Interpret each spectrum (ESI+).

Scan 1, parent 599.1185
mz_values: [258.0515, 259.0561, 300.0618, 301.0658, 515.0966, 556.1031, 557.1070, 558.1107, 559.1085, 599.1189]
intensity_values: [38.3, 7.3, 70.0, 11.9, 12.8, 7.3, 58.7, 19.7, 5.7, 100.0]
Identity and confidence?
Ion formula probably C32H23O12+. Retention time: 4.8 min.
Peaks:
  258.0515 C14H10O5+•
  300.0618 C16H12O6+•
  515.0966 C28H19O10+
  556.1031 C30H20O11+•
  557.1070 C30H21O11+
  599.1189 C32H23O12+ (precursor)

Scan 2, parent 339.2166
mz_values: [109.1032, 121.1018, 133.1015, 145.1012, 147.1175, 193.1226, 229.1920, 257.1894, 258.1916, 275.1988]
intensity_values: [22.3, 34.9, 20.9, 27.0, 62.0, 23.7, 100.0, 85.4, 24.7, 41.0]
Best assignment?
Ion formula C19H31O5+; adduct and structure open. This scan alone may not settle the call. Retention time: 4.6 min.

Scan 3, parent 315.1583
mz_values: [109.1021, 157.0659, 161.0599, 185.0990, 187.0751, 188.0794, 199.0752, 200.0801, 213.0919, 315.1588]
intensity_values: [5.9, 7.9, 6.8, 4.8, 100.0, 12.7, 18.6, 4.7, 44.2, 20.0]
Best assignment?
Tentatively CC(=O)c1ccc2c(c1)C(=O)CC1C(C)(C(=O)O)CCCC21C (C19H22O4, [M+H]+). Class: Prenol lipids. Retention time: 4.7 min.
Peaks:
  109.1021 C8H13+
  157.0659 C11H9O+
  161.0599 C10H9O2+
  187.0751 C12H11O2+
  199.0752 C13H11O2+
  213.0919 C14H13O2+
  315.1588 C19H23O4+ (precursor)
Structure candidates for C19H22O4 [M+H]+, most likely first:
  0.58 CC(=O)c1ccc2c(c1)C(=O)CC1C(C)(C(=O)O)CCCC21C
  0.42 something else

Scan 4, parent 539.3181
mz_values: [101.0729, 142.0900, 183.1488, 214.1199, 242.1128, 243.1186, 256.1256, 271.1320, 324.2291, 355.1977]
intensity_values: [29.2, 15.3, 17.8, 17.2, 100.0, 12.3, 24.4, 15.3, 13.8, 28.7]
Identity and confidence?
No annotation. Retention time: 5.6 min.

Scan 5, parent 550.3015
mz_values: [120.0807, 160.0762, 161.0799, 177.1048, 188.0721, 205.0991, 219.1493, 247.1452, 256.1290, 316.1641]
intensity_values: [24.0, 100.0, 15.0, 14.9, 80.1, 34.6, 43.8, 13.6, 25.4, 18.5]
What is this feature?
C30H40N5O5+; most likely C30H39N5O5 as [M+H]+. No structure assigned. Retention time: 5.8 min.
Peaks:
  120.0807 C8H10N+
  160.0762 C10H10NO+
  219.1493 C13H19N2O+
  247.1452 C14H19N2O2+
  256.1290 C11H18N3O4+

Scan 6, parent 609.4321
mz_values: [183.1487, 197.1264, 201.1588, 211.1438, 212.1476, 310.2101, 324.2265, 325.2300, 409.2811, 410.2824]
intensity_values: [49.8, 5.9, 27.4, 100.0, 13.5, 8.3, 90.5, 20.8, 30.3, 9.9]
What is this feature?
C31H57N6O6+; most likely C31H56N6O6 as [M+H]+. No structure assigned. Retention time: 5.8 min.
Peaks:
  183.1487 C10H19N2O+
  211.1438 C11H19N2O2+
  310.2101 C11H28N5O5+
  409.2811 C21H37N4O4+
Structure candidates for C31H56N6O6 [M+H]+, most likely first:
  0.13 CCC(C)C(NC(=O)C1CCCN1)C(=O)NC(CC(C)C)C(=O)NC(C)(C)C(=O)N1CCCC1C(=O)NC(CO)C(C)C
  0.87 something else

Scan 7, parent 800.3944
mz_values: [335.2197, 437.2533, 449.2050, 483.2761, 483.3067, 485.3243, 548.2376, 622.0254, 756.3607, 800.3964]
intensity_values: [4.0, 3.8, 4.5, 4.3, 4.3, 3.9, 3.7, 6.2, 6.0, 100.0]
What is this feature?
Ion formula probably C40H55N7NaO9+. This ion alone may not settle the call. Retention time: 4.6 min.
Peaks:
  756.3607 C39H51N5NaO9+
  800.3964 C40H55N7NaO9+ (precursor)

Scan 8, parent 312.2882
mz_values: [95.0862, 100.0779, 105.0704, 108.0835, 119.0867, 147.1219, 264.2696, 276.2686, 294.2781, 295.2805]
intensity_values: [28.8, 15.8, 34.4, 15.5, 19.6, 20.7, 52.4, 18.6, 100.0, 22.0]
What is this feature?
A weak lead: SPB 19:2;O2, C19H37NO2, [M+H]+. Retention time: 5.6 min.
Peaks:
  95.0862 C7H11+
  105.0704 C8H9+
  119.0867 C9H11+
  264.2696 C18H34N+
  276.2686 C19H34N+
  294.2781 C19H36NO+

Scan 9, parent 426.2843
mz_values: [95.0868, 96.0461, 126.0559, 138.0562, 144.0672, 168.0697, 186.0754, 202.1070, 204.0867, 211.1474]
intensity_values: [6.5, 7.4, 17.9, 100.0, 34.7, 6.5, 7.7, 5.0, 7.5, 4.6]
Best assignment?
Ion formula C23H40NO6+; adduct and structure open. This scan alone may not settle the call. Retention time: 5.1 min.

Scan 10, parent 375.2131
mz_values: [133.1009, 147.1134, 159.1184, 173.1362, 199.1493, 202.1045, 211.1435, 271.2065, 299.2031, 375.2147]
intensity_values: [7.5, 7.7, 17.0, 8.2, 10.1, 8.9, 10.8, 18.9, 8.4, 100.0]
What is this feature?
C20H32NaO5+; most likely C20H32O5 as [M+Na]+. No structure assigned. Retention time: 4.5 min.

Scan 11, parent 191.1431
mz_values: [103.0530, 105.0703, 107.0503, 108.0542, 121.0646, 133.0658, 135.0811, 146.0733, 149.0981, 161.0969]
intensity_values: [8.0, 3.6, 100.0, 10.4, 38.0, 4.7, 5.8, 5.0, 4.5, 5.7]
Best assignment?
Ion formula C13H19O+; adduct and structure open. This scan alone may not settle the call. Retention time: 5.2 min.
Peaks:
  107.0503 C7H7O+
  121.0646 C8H9O+
  133.0658 C9H9O+
  135.0811 C9H11O+
  161.0969 C11H13O+

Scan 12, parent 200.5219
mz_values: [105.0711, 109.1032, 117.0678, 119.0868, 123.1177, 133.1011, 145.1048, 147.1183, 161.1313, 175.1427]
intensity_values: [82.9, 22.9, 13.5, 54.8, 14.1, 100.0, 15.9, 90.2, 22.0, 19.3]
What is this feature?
Unknown. Retention time: 4.8 min.

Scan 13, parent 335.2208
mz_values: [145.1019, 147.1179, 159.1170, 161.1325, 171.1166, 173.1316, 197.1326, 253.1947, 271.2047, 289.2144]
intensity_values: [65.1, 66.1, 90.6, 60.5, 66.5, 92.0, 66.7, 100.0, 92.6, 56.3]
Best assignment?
C20H31O4+; most likely C20H30O4 as [M+H]+. No structure assigned. Retention time: 4.5 min.
Peaks:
  145.1019 C11H13+
  147.1179 C11H15+
  159.1170 C12H15+
  161.1325 C12H17+
  171.1166 C13H15+
  253.1947 C19H25+
  271.2047 C19H27O+

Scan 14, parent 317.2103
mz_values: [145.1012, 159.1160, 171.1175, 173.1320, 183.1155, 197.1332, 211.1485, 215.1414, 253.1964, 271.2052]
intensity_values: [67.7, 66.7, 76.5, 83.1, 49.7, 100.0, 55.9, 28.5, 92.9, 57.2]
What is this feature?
C20H29O3+; most likely C20H28O3 as [M+H]+. No structure assigned. Retention time: 4.5 min.
Peaks:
  145.1012 C11H13+
  171.1175 C13H15+
  173.1320 C13H17+
  197.1332 C15H17+
  211.1485 C16H19+
  253.1964 C19H25+
  271.2052 C19H27O+
Structure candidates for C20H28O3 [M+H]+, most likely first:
  0.29 CC(C)(O)c1ccc2c(c1)CCC1C(C)(C(=O)O)CCCC21C
  0.03 Majusanic acid E, CC(CO)c1ccc2c(c1)CCC1C(C)(C(=O)O)CCCC21C
  0.68 something else

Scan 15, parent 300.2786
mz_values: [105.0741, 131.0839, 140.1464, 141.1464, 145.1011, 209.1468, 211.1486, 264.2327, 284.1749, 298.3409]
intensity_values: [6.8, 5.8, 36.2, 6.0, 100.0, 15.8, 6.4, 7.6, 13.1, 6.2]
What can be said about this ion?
Unassigned. Retention time: 5.1 min.

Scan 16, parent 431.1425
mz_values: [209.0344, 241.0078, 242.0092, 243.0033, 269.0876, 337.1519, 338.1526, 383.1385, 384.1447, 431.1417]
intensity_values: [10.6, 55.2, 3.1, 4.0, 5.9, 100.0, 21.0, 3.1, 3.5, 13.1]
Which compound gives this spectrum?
[M+Na]+ of C20H28N2O3S2; a weak lead is bis(methylthio)silvatin, CSC1C(=O)N(C)C(Cc2ccc(OCC=C(C)C)cc2)(SC)C(=O)N1C or something close to it. Class: Carboxylic acids and derivatives. Retention time: 5.6 min.
Peaks:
  241.0078 C7H10N2NaO2S2+
  243.0033 C10H8N2NaS2+
  337.1519 C18H22N2NaO3+
  431.1417 C20H28N2NaO3S2+ (precursor)
Structure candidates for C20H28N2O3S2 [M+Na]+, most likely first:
  0.68 bis(methylthio)silvatin, CSC1C(=O)N(C)C(Cc2ccc(OCC=C(C)C)cc2)(SC)C(=O)N1C
  0.06 CC=C(C)COc1ccc(CC2(SC)C(=O)N(C)C(SC)C(=O)N2C)cc1
  0.26 something else

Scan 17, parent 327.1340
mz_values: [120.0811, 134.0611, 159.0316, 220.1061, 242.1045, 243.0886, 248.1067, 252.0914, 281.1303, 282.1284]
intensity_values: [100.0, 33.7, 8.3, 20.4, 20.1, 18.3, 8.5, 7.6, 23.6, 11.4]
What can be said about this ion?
Ion formula probably C18H19N2O4+. Retention time: 4.7 min.
Peaks:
  120.0811 C8H10N+
  134.0611 C8H8NO+
  242.1045 C14H14N2O2+•
  243.0886 C14H13NO3+•
  248.1067 C17H14NO+
  281.1303 C17H17N2O2+

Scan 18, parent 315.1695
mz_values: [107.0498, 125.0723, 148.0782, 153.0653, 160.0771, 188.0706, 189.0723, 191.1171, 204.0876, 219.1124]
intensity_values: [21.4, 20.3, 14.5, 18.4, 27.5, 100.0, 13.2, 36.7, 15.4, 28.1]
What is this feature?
C18H23N2O3+; most likely C18H22N2O3 as [M+H]+. No structure assigned. Retention time: 5.7 min.
Peaks:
  107.0498 C7H7O+
  153.0653 C7H9N2O2+
  188.0706 C11H10NO2+
  219.1124 C12H15N2O2+

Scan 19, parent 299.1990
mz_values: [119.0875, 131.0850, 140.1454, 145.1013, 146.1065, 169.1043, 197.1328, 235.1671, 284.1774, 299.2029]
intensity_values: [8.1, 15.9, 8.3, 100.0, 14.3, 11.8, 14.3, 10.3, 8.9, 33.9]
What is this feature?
C20H27O2+; most likely C20H26O2 as [M+H]+. No structure assigned. Retention time: 5.1 min.
Peaks:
  131.0850 C10H11+
  145.1013 C11H13+
  197.1328 C15H17+
  299.2029 C20H27O2+ (precursor)

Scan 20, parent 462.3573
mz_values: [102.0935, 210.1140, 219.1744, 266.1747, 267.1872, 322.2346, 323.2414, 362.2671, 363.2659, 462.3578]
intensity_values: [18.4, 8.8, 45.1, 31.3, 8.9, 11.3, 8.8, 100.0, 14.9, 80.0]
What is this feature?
C28H48NO4+; most likely C28H47NO4 as [M+H]+. No structure assigned. Retention time: 5.0 min.

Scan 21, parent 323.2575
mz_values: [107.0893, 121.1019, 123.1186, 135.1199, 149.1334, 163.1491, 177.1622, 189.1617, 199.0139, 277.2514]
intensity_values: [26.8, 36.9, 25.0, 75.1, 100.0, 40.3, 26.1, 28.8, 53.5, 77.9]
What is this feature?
Ion formula C20H35O3+; adduct and structure open. This scan alone may not settle the call. Retention time: 5.8 min.

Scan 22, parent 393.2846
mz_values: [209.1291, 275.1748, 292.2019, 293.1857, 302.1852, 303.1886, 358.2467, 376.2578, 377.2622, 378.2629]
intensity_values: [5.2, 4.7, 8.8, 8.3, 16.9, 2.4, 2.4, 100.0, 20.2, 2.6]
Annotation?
Ion formula probably C21H37N4O3+. This ion alone may not settle the call. Retention time: 5.2 min.

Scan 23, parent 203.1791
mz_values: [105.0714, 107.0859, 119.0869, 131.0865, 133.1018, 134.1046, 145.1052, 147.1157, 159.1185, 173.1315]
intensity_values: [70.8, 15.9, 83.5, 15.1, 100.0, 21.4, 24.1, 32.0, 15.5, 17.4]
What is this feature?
Ion formula C15H23+; adduct and structure open. This scan alone may not settle the call. Retention time: 4.8 min.

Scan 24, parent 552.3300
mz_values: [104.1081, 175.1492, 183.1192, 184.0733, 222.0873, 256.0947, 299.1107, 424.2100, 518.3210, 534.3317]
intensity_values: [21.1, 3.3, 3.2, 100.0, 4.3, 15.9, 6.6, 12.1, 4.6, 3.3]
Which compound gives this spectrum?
A weak lead: LPC 18:2;O2, C26H50NO9P, [M+H]+. Retention time: 5.0 min.
Peaks:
  104.1081 C5H14NO+
  184.0733 C5H15NO4P+
  256.0947 C8H19NO6P+
  424.2100 C18H35NO8P+

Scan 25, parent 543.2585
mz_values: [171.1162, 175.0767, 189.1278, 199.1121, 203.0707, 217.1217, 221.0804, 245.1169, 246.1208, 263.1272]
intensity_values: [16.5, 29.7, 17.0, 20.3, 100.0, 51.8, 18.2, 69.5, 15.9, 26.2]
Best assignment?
Ion formula probably C30H39O9+. Retention time: 5.2 min.
Peaks:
  171.1162 C13H15+
  175.0767 C11H11O2+
  189.1278 C13H17O+
  199.1121 C14H15O+
  203.0707 C12H11O3+
  217.1217 C14H17O2+
  221.0804 C12H13O4+
  245.1169 C15H17O3+
  263.1272 C15H19O4+
Structure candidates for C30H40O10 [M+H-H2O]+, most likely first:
  0.06 aspergilloid A, CC(C)C1CCC2=C(C(=O)OC2)C1C=C(CO)C(=O)OCC1(O)CCC(C(C)C)C2C=C(C(=O)O)COC(=O)C21
  0.04 CC(C)C1CCC(O)(COC(=O)C2=CC3C(C(C)C)CCC4(CO4)C3C(=O)OC2)C2C(=O)OCC(C(=O)O)=CC12
  0.90 something else

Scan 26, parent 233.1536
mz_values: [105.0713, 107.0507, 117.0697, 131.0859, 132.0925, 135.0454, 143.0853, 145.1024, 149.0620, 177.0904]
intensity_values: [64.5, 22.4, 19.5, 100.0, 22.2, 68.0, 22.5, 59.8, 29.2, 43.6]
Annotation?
Ion formula probably C15H21O2+. This ion alone may not settle the call. Retention time: 4.7 min.
Peaks:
  117.0697 C9H9+
  131.0859 C10H11+
  143.0853 C11H11+
  145.1024 C11H13+
  177.0904 C11H13O2+

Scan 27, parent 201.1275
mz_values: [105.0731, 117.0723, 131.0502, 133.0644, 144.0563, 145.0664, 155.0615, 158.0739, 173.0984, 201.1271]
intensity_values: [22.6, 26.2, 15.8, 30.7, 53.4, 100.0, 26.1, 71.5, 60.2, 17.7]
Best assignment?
Ion formula probably C14H17O+. The call may need more than this one scan. Much of the strong signal is not assigned to this ion. Retention time: 5.3 min.

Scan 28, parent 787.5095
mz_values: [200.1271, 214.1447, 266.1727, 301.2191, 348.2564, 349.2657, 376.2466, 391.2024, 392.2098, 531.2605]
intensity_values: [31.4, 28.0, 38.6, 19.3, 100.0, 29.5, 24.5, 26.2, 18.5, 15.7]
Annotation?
Ion formula probably C44H71N2O10+. This ion alone may not settle the call. Retention time: 4.9 min.
Peaks:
  214.1447 C11H20NO3+
  348.2564 C24H32N2+•
  349.2657 C24H33N2+
  391.2024 C24H27N2O3+
  392.2098 C24H28N2O3+•
  531.2605 C29H39O9+

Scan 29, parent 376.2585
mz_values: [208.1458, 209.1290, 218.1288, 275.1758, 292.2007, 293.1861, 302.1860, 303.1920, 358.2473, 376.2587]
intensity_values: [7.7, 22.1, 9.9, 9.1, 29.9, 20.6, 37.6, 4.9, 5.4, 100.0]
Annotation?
Likely CC(C)(C)C(=O)Nc1cc(NC(=O)C(C)(C)C)cc(NC(=O)C(C)(C)C)c1 (C21H33N3O3, [M+H]+). Retention time: 5.2 min.
Peaks:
  208.1458 C11H18N3O+
  209.1290 C11H17N2O2+
  218.1288 C12H16N3O+
  275.1758 C16H23N2O2+ from *c1cc(NC(=O)C(C)(C)C)cc(NC(=O)C(C)(C)C)c1
  293.1861 C16H25N2O3+
  302.1860 C17H24N3O2+
  376.2587 C21H34N3O3+ (precursor)
Structure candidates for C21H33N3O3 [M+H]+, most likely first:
  0.70 CC(C)(C)C(=O)Nc1cc(NC(=O)C(C)(C)C)cc(NC(=O)C(C)(C)C)c1
  0.30 something else

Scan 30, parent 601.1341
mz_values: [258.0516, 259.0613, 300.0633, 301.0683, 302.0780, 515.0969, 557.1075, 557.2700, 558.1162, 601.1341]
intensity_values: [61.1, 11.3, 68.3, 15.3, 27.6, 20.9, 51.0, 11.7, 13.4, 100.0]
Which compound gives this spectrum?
Tentatively CC(=O)Cc1cc(=O)c2c(O)c3c(O)cc(O)c(-c4c(O)cc(O)c5c(O)c6c(=O)cc(CC(C)O)oc6cc45)c3cc2o1 (C32H24O12, [M+H]+). Retention time: 4.7 min.
Peaks:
  258.0516 C14H10O5+•
  259.0613 C14H11O5+
  300.0633 C16H12O6+•
  302.0780 C16H14O6+•
  515.0969 C28H19O10+
  557.1075 C30H21O11+
  558.1162 C30H22O11+•
  601.1341 C32H25O12+ (precursor)
Structure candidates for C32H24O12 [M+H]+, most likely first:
  0.68 CC(=O)Cc1cc(=O)c2c(O)c3c(O)cc(O)c(-c4c(O)cc(O)c5c(O)c6c(=O)cc(CC(C)O)oc6cc45)c3cc2o1
  0.32 something else

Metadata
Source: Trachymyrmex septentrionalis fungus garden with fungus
Acquired on: maXis
Sample: method: C18 reverse phase, ESI positive, maXis Q-TOF; material: fungus garden; extract: dichloromethane-methanol 2:1; strain: JKS1884
Study: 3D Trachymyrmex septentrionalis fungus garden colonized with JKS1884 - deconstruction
